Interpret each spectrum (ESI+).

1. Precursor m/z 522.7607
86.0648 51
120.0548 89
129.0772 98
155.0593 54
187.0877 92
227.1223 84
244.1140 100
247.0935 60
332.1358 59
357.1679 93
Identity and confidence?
Formula: undetermined. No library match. RT 102 s.

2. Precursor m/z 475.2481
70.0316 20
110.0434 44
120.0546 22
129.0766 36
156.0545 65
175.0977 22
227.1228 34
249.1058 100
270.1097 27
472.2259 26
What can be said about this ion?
Formula: undetermined. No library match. RT 122 s.

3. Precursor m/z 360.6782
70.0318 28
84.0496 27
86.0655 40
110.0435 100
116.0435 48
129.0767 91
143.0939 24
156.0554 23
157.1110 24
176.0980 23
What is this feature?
Fragments with one fitting formula: 156.0554 C9H6N3+. Formula: undetermined. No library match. RT 75 s.

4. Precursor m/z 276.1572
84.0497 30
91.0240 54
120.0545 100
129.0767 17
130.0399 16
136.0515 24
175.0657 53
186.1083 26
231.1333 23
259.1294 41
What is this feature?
Mass differences fit NH3 to 259.1294. Formula: undetermined. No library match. RT 36 s.

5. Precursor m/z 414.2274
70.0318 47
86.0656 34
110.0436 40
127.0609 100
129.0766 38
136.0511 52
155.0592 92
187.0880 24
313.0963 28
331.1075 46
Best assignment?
Formula: undetermined. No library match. RT 94 s.

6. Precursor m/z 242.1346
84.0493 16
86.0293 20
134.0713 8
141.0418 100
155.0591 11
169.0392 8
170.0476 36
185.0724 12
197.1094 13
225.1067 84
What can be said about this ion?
Mass differences fit NH3 to 225.1067. Formula: undetermined. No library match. RT 14 s.

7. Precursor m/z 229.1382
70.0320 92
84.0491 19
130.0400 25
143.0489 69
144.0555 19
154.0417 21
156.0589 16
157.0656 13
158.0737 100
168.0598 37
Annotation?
Formula: undetermined. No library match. RT 85 s.

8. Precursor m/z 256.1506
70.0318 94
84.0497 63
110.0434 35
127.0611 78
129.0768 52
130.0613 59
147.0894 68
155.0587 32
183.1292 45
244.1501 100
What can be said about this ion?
Formula: undetermined. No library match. RT 37 s.

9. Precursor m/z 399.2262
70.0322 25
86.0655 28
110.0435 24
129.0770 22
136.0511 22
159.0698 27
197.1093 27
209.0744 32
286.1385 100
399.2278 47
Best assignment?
Formula: undetermined. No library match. RT 84 s.

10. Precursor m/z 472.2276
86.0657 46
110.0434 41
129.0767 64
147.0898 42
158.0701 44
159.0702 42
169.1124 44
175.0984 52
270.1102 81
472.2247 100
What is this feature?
Formula: undetermined. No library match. RT 128 s.

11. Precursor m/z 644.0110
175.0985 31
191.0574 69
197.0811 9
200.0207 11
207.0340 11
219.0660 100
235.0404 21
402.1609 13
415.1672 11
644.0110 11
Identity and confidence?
Reads as inorganic or metal-containing ion. A better scan would help confirm this. Estimated probability 0.78. RT 13 s.

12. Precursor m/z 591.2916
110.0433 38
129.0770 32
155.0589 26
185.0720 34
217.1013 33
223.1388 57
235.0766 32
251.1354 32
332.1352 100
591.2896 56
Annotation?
Formula: undetermined. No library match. RT 64 s.

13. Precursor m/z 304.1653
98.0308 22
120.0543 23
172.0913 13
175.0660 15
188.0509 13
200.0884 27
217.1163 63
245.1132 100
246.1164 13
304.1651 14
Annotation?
Probably not a sample metabolite as such: magnesium adduct ion, MgC14H29O3Cl+. Estimated probability 0.91. RT 41 s.

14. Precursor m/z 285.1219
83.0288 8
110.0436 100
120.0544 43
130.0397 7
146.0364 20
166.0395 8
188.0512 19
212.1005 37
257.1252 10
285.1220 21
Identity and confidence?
Mass differences fit CO to 257.1252. Formula: undetermined. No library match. RT 41 s.

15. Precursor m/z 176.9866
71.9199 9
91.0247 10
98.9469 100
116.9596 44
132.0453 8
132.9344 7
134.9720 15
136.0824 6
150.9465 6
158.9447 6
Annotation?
Reads as inorganic or metal-containing ion. Estimated probability 0.80. RT 9 s.

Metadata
Sample origin: Paenibacillus
Instrument: impact HD
Study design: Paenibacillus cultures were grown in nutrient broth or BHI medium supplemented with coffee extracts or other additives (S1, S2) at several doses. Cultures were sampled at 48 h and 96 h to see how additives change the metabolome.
Sample metadata: time: 48 h; material: bacterial culture extract; medium: Nutrient Broth; treatment: coffee extract
Project: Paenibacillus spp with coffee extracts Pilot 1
